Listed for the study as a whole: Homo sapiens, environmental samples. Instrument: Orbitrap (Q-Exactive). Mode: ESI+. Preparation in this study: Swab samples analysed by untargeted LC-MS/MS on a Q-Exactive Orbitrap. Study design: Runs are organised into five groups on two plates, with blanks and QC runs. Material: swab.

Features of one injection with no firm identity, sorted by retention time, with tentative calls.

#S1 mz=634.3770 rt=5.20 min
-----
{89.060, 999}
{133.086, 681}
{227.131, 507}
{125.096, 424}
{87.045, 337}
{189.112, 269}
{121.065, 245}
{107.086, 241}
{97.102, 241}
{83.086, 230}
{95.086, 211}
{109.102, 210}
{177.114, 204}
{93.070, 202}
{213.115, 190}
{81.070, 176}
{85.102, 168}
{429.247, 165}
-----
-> Best ion formula, uncertain: C31H56NO12+. This scan alone may not settle the call. Estimated probability 0.80.
Peak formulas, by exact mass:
  81.070 C6H9+
  83.086 C6H11+
  85.102 C6H13+
  87.045 C4H7O2+
  89.060 C4H9O2+
  93.070 C7H9+
  95.086 C7H11+
  97.102 C7H13+
  107.086 C8H11+
  109.102 C8H13+
  121.065 C8H9O+
  133.086 C6H13O3+
  177.114 C11H15NO+•
  189.112 C9H17O4+
  213.115 C14H15NO+•
  227.131 C15H17NO+•
  429.247 C22H37O8+

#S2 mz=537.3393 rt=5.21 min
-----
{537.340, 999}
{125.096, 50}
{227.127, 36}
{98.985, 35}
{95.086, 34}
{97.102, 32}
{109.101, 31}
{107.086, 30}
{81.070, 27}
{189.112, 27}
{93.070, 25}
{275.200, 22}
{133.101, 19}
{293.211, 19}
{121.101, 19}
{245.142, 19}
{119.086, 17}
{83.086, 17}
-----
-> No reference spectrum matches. Ranked ion formulas (unconfirmed): C28H50NaO8+, score 0.16. By mass alone: 133.101 C10H13+, 119.086 C9H11+, 109.101 C8H13+, 107.086 C8H11+, 97.102 C7H13+, 95.086 C7H11+, 93.070 C7H9+, 83.086 C6H11+, 81.070 C6H9+.

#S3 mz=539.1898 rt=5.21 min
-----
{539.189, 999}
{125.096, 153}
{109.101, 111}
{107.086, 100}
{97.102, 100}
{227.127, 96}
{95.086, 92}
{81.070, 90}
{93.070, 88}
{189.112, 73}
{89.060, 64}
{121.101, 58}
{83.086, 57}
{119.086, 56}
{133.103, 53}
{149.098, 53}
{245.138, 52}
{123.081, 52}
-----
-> Ion C27H32NaO10+, likely [M+Na]+ of C27H32O10; structure open. Likely class: Benzene and substituted derivatives. Another ion of the same compound would help confirm this. Estimated probability 0.87.
Peak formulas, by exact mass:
  81.070 C6H9+
  83.086 C6H11+
  89.060 C4H9O2+
  93.070 C7H9+
  95.086 C7H11+
  97.102 C7H13+
  107.086 C8H11+
  109.101 C8H13+
  119.086 C9H11+
  189.112 C9H17O4+
  227.127 C12H19O4+
  245.138 C12H21O5+
  539.189 precursor

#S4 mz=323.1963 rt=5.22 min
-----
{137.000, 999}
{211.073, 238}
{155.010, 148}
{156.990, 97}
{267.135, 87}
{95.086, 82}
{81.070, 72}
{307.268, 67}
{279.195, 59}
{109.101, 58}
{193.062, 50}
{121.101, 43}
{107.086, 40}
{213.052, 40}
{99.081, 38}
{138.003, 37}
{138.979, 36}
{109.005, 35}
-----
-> [M+H]+ of C15H31O5P; best candidate, uncertain: butyl 3-dibutoxyphosphorylpropanoate, CCCCOC(=O)CCP(=O)(OCCCC)OCCCC. Estimated probability 0.69.
Peak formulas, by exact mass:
  81.070 C6H9+
  95.086 C7H11+
  107.086 C8H11+
  109.101 C8H13+
  137.000 C3H6O4P+ loss of C12H26O
  155.010 C3H8O5P+ loss of C12H24
  193.062 C7H14O4P+ loss of C8H18O
  211.073 C7H16O5P+ loss of C8H16
  267.135 C11H24O5P+ loss of C4H8
Possible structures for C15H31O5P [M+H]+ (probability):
  butyl 3-dibutoxyphosphorylpropanoate, CCCCOC(=O)CCP(=O)(OCCCC)OCCCC: 69%
  other: 31%

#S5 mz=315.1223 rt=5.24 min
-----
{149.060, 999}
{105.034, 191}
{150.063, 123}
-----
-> [M+H]+ of C18H18O5; probably Diethylene glycol dibenzoate, O=C(OCCOCCOC(=O)c1ccccc1)c1ccccc1 or a near isomer. Estimated probability 0.89.
Peak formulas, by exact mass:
  105.034 C7H5O+
  149.060 C9H9O2+ loss of C9H10O3
Possible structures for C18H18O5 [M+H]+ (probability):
  Diethylene glycol dibenzoate, O=C(OCCOCCOC(=O)c1ccccc1)c1ccccc1: 42%
  other: 58%

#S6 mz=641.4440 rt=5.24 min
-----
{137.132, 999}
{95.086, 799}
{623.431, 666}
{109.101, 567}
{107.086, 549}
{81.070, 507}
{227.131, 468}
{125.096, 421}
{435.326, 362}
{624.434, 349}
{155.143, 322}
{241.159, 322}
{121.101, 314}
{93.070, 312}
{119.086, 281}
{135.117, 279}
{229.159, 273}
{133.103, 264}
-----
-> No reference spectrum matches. Ranked ion formulas (unconfirmed): C39H61O7+, score 0.72; C38H62N2O4P+, score 0.14. If right, neutral C39H60O7, [M+H]+. Assuming C39H61O7+: main product ions: 623.431 C39H59O6+, 435.326 C30H43O2+, 241.159 C17H21O+, 229.159 C16H21O+, 155.143 C10H19O+, 137.132 C10H17+, 135.117 C10H15+, 119.086 C9H11+, 109.101 C8H13+, 107.086 C8H11+, 95.086 C7H11+, 93.070 C7H9+, 81.070 C6H9+.

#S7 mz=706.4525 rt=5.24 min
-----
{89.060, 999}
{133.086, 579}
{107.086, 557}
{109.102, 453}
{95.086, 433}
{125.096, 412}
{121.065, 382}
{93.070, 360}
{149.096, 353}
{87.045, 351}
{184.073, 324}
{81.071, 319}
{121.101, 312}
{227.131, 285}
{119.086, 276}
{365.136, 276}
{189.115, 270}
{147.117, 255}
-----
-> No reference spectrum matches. Ranked ion formulas (unconfirmed): C39H64NO10+, score 0.57. Assuming C39H64NO10+: main product ions: 149.096 C10H13O+, 147.117 C11H15+, 121.065 C8H9O+, 119.086 C9H11+, 109.102 C8H13+, 107.086 C8H11+, 95.086 C7H11+, 93.070 C7H9+, 87.045 C4H7O2+, 81.071 C6H9+.

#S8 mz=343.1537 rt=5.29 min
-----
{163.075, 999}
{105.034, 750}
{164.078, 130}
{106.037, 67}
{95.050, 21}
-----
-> [M+H]+ of C20H22O5; best candidate, uncertain: Di(propylene glycol) dibenzoate, CC(COCC(C)OC(=O)c1ccccc1)OC(=O)c1ccccc1. Likely class: Benzene and substituted derivatives. Estimated probability 0.61.
Peak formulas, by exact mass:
  105.034 C7H5O+
  163.075 C10H11O2+ loss of C10H12O3
Possible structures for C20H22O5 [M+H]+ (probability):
  Di(propylene glycol) dibenzoate, CC(COCC(C)OC(=O)c1ccccc1)OC(=O)c1ccccc1: 61%
  2-(2-benzoyloxypropoxy)propyl benzoate, CC(COC(=O)c1ccccc1)OCC(C)OC(=O)c1ccccc1: 11%
  3-(3-benzoyloxypropoxy)propyl benzoate, O=C(OCCCOCCCOC(=O)c1ccccc1)c1ccccc1: 10%
  2-(1-benzoyloxypropan-2-yloxy)propyl benzoate, CC(COC(=O)c1ccccc1)OC(C)COC(=O)c1ccccc1: 9%
  other: 9%

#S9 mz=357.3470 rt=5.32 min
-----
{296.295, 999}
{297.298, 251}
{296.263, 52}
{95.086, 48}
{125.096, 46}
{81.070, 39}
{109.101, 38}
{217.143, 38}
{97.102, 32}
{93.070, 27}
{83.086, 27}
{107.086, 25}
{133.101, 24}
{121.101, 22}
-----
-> Ion C21H45N2O2+, likely [M+H]+ of C21H44N2O2; structure open. Estimated probability 0.87.
Peak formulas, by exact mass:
  95.086 C7H11+
  296.295 C19H38NO+ loss of C2H7NO
Possible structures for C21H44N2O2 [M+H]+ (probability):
  3-(hexadecanoylamino)-N,N-dimethylpropan-1-amine oxide, CCCCCCCCCCCCCCCC(=O)NCCC[N+](C)(C)[O-]: 25%
  N-[3-(2-hydroxyethylamino)propyl]hexadecanamide, CCCCCCCCCCCCCCCC(=O)NCCCNCCO: 3%
  other: 72%

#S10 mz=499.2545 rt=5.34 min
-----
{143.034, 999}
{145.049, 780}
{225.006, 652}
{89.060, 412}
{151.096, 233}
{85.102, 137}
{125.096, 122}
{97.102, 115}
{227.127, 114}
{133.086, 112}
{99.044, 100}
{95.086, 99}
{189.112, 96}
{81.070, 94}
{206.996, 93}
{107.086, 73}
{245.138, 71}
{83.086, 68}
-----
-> Best ion formula, uncertain: C22H43O10S+. Another ion of the same compound would help confirm this. Estimated probability 0.59.
Peak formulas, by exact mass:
  81.070 C6H9+
  83.086 C6H11+
  85.102 C6H13+
  89.060 C4H9O2+
  95.086 C7H11+
  97.102 C7H13+
  99.044 C5H7O2+
  107.086 C8H11+
  133.086 C6H13O3+
  143.034 C6H7O4+
  145.049 C6H9O4+
  151.096 C6H15O4+
  189.112 C9H17O4+
  206.996 C6H7O6S+
  225.006 C6H9O7S+
  227.127 C12H19O4+
  245.138 C12H21O5+

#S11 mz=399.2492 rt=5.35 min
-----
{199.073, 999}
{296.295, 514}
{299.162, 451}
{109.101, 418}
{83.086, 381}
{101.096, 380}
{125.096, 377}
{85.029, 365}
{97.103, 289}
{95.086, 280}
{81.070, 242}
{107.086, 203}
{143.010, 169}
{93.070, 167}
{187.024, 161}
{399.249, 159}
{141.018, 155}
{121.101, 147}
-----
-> Likely Tri(butoxyethyl)phosphate, CCCCOCCOP(=O)(OCCOCCCC)OCCOCCCC (C18H39O7P, [M+H]+). Likely class: Organic phosphoric acids and derivatives. This scan alone may not settle the call. Estimated probability 0.86.
Peak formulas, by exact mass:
  81.070 C6H9+
  83.086 C6H11+
  85.029 C4H5O2+
  93.070 C7H9+
  95.086 C7H11+
  101.096 C6H13O+
  107.086 C8H11+
  109.101 C8H13+
  141.018 C6H5O4+
  143.010 C2H8O5P+
  199.073 C6H16O5P+
  299.162 C12H28O6P+ loss of C6H12O
  399.249 precursor
Possible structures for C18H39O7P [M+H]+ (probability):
  Tri(butoxyethyl)phosphate, CCCCOCCOP(=O)(OCCOCCCC)OCCOCCCC: 86%
  other: 14%

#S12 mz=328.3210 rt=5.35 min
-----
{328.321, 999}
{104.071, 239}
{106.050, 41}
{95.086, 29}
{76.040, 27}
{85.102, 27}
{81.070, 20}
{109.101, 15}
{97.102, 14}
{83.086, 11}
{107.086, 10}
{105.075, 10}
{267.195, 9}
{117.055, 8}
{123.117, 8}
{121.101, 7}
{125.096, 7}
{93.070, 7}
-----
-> Ion C20H42NO2+, likely [M+H]+ of C20H41NO2; structure open. Estimated probability 0.75.
Peak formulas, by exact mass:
  76.040 C2H6NO2+
  81.070 C6H9+
  83.086 C6H11+
  85.102 C6H13+
  95.086 C7H11+
  97.102 C7H13+
  104.071 C4H10NO2+
  107.086 C8H11+
  109.101 C8H13+
  328.321 precursor

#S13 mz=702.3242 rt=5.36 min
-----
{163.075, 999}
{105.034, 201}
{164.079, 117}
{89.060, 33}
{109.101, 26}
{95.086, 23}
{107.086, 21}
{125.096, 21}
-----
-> [2M+NH4]+ of C20H22O5; best candidate, uncertain: Di(propylene glycol) dibenzoate, CC(COCC(C)OC(=O)c1ccccc1)OC(=O)c1ccccc1. Another ion of the same compound would help confirm this. Estimated probability 0.51.
Peak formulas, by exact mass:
  105.034 C7H5O+
  163.075 C10H11O2+

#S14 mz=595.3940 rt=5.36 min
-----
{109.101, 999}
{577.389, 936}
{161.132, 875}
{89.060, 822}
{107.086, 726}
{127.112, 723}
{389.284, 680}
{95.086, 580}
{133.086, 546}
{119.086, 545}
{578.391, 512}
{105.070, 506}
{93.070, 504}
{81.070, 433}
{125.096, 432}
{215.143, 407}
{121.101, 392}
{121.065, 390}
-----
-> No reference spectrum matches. No confident formula. By mass alone: 161.132 C12H17+, 133.086 C6H13O3+, 127.112 C8H15O+, 121.065 C8H9O+, 119.086 C9H11+, 109.101 C8H13+, 107.086 C8H11+, 105.070 C8H9+, 95.086 C7H11+, 93.070 C7H9+, 89.060 C4H9O2+, 81.070 C6H9+.

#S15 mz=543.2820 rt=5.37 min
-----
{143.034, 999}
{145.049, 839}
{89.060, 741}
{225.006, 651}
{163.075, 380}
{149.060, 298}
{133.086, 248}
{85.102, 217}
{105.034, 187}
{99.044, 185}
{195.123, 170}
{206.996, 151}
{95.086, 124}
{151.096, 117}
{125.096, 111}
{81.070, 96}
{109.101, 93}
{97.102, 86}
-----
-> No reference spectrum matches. No confident formula. By mass alone: 109.101 C8H13+, 99.044 C5H7O2+, 97.102 C7H13+, 95.086 C7H11+, 89.060 C4H9O2+, 85.102 C6H13+, 81.070 C6H9+.
